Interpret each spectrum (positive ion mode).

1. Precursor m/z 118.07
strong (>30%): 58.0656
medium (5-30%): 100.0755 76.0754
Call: Small ions: 58.0656 C3H8N+. Observed at 338 s.

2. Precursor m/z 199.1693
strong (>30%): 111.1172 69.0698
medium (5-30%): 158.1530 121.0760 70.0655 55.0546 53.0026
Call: Small ions: 111.1172 C8H15+, 69.0698 C5H9+, 55.0546 C4H7+. Observed at 339 s.

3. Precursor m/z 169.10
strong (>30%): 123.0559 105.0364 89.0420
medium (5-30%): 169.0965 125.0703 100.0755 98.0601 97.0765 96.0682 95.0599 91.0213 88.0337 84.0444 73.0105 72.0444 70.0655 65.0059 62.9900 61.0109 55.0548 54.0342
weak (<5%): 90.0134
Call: Small ions: 55.0548 C4H7+. Observed at 340 s.

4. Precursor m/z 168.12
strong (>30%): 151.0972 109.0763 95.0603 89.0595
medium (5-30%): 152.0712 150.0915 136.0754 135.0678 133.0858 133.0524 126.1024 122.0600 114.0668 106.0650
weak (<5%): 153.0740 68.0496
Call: Unknown. Observed at 339 s.

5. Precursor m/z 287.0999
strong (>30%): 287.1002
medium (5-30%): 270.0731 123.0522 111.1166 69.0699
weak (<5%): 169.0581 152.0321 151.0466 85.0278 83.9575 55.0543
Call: Small ions: 69.0699 C5H9+, 55.0543 C4H7+. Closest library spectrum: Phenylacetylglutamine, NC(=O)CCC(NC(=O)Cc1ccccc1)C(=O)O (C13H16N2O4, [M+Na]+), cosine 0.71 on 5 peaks; too weak to name it. Observed at 340 s.

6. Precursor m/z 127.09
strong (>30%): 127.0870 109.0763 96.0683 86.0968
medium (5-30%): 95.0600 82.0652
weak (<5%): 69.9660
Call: Unknown. Observed at 338 s.

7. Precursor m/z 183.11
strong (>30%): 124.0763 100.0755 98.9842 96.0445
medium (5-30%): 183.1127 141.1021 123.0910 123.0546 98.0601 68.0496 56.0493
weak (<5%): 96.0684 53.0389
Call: Small ions: 141.1021 C7H13N2O+, 100.0755 C5H10NO+, 56.0493 C3H6N+. Observed at 339 s.

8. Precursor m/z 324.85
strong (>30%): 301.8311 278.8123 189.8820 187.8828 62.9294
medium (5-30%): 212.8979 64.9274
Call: Reads as inorganic or metal-containing ion. Estimated probability 0.80. Observed at 338 s.

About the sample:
Species: Homo sapiens
Mass spectrometer: Q Exactive
Study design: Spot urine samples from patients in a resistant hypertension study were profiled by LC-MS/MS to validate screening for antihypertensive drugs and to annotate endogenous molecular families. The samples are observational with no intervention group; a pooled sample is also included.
Extract: chloroform/methanol/water (1:3:1)
Clinical group: resistant hypertension patients
Material: urine
Smoking: NonSmoker
Method: pHILIC, Q Exactive, positive mode MS/MS
Title: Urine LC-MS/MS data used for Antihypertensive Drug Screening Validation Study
